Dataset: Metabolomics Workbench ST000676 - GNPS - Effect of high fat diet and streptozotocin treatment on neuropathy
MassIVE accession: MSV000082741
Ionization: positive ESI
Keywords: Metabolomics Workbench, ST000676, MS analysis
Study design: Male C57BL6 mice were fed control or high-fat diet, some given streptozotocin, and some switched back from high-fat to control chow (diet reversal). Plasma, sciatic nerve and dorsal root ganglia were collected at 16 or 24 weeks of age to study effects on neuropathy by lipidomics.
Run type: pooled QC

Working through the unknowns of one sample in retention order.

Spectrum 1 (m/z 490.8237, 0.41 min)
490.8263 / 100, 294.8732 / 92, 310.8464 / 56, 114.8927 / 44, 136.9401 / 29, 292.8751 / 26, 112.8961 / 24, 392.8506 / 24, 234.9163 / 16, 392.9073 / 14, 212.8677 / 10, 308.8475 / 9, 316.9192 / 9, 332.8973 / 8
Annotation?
Likely inorganic or metal-containing ion.

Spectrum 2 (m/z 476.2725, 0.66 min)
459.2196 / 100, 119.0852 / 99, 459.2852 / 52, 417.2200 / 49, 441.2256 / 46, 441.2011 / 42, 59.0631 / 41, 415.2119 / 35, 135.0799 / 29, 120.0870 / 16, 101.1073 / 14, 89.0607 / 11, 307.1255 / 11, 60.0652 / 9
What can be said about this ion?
By mass alone: 119.0852 C9H11+, 101.1073 C5H13N2+, 89.0607 C4H9O2+. No formula scored well. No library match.

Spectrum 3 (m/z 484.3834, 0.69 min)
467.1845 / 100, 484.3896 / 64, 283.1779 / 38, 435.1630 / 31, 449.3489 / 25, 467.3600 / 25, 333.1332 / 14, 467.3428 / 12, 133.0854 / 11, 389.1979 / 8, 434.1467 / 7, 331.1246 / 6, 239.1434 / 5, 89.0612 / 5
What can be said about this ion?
Losses from the precursor: NH3 to 467.3600, H2O + NH3 to 449.3489. No formula scored well. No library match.

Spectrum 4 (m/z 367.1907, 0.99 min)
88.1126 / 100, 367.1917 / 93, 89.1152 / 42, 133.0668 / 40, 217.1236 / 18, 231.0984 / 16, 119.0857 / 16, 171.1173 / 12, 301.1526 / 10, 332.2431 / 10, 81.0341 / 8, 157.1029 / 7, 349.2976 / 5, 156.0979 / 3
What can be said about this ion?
Ion formula probably C23H27O4+. This ion alone may not settle the call.

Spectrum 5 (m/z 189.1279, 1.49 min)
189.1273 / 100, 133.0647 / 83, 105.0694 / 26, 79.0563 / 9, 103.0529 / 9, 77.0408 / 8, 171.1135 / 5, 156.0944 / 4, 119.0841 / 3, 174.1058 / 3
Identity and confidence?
Ion formula probably C13H17O+. This ion alone may not settle the call.
Fragment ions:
  189.1273 C13H17O+ precursor
  133.0647 C9H9O+ (loss of C4H8)
  105.0694 C8H9+ (loss of C5H8O)

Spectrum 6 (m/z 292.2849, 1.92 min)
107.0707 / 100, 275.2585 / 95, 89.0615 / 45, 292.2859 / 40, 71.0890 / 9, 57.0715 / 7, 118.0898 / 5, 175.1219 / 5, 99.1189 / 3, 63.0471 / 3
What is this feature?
[M+NH4]+ of C16H34O3; a weak lead is 2-(2-dodecoxyethoxy)ethanol, CCCCCCCCCCCCOCCOCCO or something close to it. Likely class: Organooxygen compounds. This scan alone may not settle the call.
Fragment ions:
  292.2859 C16H38NO3+ precursor
  275.2585 C16H35O3+ (loss of NH3)
  107.0707 C4H11O3+ (loss of C12H27N)
Structure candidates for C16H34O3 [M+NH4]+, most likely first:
  2-(2-dodecoxyethoxy)ethanol, CCCCCCCCCCCCOCCOCCO: 0.62
  not listed: 0.38

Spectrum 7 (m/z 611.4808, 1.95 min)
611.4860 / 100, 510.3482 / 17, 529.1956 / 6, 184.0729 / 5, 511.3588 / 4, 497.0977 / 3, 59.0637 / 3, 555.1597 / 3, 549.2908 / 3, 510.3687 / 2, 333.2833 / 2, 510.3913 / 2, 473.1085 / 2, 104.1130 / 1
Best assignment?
Ion formula probably C31H67N2O9+. This ion alone may not settle the call.

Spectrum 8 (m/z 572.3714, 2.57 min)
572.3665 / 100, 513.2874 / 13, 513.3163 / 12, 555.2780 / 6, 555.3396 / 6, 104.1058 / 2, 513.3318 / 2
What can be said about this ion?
Ion formula probably C28H56NNaO7P+. This scan alone may not settle the call.

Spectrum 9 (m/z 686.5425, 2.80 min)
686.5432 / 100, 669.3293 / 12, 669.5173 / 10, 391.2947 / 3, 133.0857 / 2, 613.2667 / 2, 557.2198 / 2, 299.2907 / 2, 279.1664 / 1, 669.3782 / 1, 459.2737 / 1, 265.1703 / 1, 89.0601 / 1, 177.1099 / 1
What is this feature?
Losses from the precursor: NH3 to 669.5173. By mass alone: 89.0601 C4H9O2+. No formula scored well. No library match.

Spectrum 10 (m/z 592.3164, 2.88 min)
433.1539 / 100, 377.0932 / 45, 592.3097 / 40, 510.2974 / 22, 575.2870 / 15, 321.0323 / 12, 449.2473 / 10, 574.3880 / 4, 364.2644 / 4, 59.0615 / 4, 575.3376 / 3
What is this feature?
Formula candidates: C37H42N3O4+ (83% of fragment height). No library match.

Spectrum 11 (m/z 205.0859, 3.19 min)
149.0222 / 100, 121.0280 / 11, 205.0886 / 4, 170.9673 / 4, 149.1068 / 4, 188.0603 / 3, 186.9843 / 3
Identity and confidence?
The ion is C12H13O3+. This scan alone may not settle the call.

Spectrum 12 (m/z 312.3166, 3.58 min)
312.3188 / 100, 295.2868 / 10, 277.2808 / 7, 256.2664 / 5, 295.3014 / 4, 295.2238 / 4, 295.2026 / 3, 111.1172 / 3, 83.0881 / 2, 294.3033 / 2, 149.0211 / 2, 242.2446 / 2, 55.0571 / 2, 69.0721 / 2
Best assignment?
Ion formula probably C20H40NO+. The selected precursor is its M+2 isotope peak.

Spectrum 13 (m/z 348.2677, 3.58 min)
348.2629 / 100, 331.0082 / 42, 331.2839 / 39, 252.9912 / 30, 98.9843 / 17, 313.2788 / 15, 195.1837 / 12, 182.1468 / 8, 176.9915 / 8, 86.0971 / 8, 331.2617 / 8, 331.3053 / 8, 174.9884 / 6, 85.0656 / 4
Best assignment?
By mass alone: 86.0971 C5H12N+, 85.0656 C5H9O+. No formula scored well. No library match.

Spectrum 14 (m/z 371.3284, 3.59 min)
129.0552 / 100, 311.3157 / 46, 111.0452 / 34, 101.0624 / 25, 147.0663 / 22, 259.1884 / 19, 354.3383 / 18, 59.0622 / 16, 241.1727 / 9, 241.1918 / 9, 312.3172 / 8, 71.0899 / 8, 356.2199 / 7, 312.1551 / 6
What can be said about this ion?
By mass alone: 129.0552 C6H9O3+, 111.0452 C6H7O2+. No formula scored well. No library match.

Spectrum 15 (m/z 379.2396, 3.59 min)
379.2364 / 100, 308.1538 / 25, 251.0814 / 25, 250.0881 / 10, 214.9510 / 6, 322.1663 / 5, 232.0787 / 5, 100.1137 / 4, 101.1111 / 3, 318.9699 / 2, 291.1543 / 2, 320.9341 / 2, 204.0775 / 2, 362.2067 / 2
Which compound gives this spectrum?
C24H31N2O2+; most likely C24H30N2O2 as [M+H]+. No structure assigned. This scan alone may not settle the call.
Fragment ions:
  379.2364 C24H31N2O2+ precursor
  322.1663 C20H22N2O2+•
  308.1538 C19H20N2O2+•
  251.0814 C15H11N2O2+ (loss of C9H20)
  250.0881 C16H12NO2+ (loss of C8H19N)
Structure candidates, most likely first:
  1,4-bis(pentylamino)anthracene-9,10-dione, CCCCCNc1ccc(NCCCCC)c2c1C(=O)c1ccccc1C2=O as [M+H]+: 0.16
  Octocrylene, CCCCC(CC)COC(=O)C(C#N)=C(c1ccccc1)c1ccccc1 as [M+NH4]+: 0.09
  CCCCCNc1ccc(NCCC(C)C)c2c1C(=O)c1ccccc1C2=O as [M+H]+ (in silico): 0.04
  CCCCNc1ccc(N(C)CCC(C)C)c2c1C(=O)c1ccccc1C2=O as [M+H]+ (in silico): 0.03
  not listed: 0.68

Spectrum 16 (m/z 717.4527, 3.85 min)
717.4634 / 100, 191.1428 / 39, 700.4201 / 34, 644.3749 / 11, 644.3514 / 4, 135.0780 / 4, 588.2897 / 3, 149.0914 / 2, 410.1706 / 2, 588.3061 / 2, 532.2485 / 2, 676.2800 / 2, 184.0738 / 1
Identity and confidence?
Ion formula probably C42H61N4O6+. This scan alone may not settle the call.

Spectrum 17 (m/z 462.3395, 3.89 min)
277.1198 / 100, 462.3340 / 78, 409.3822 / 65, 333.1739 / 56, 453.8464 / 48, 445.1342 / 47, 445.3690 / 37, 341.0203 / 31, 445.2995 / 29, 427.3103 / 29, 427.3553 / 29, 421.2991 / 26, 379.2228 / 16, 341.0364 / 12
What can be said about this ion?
No formula scored well. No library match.

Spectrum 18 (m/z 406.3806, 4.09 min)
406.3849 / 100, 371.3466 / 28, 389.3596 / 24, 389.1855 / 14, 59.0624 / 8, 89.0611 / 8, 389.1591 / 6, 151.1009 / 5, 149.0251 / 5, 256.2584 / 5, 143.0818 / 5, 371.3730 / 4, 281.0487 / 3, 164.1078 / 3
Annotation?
Losses from the precursor: H2O + NH3 to 371.3466. By mass alone: 164.1078 C10H14NO+. No formula scored well. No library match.

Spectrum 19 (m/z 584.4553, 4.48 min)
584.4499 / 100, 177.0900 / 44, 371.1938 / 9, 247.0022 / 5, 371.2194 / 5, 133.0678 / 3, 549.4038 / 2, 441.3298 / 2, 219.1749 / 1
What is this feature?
C33H62NO7+; most likely C33H58O7 as [M+NH4]+. No structure assigned.
Fragment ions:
  584.4499 C33H62NO7+ precursor
  177.0900 C11H13O2+
Structure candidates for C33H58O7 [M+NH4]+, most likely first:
  CCCCCCCCCCCCCCOCCOCCOCCOCCOCCOC(=O)c1ccc(CC)cc1 (in silico): 0.07
  CCCCCCCCCCCCCCOCCOCCOCCOCCOCCOC(=O)c1cc(C)cc(C)c1 (in silico): 0.03
  not listed: 0.90

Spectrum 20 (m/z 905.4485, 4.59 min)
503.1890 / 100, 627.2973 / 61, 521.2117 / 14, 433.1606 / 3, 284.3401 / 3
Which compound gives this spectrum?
Ion formula probably C45H70NaO17+.
Fragment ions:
  521.2117 C28H34NaO8+

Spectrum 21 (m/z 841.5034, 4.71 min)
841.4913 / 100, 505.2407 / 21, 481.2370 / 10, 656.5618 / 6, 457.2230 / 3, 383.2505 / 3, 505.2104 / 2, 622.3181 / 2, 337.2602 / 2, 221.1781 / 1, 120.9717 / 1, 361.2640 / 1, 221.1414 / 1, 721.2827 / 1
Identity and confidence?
Ion formula probably C46H75NaO10P+. This ion alone may not settle the call.

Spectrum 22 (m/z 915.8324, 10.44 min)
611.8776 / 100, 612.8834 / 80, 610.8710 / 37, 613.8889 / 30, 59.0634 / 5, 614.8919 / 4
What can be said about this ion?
Ion formula probably C59H111O6+. This ion alone may not settle the call. Some main peaks are unassigned, so the spectrum may be mixed.

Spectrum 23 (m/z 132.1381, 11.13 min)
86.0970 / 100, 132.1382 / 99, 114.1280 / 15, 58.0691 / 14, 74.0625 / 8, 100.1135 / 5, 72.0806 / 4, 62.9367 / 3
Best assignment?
C7H18NO+; most likely C7H17NO as [M+H]+. No structure assigned. Likely class: Organonitrogen compounds. This scan alone may not settle the call.
Fragment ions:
  132.1382 C7H18NO+ precursor
  114.1280 C7H16N+ (loss of H2O)
  86.0970 C5H12N+ (loss of C2H6O)

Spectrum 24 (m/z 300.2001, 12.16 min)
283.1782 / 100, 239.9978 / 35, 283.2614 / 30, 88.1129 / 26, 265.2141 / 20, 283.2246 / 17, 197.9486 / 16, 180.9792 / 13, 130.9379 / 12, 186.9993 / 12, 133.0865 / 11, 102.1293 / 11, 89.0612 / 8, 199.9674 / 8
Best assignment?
By mass alone: 88.1129 C5H14N+. No formula scored well. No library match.
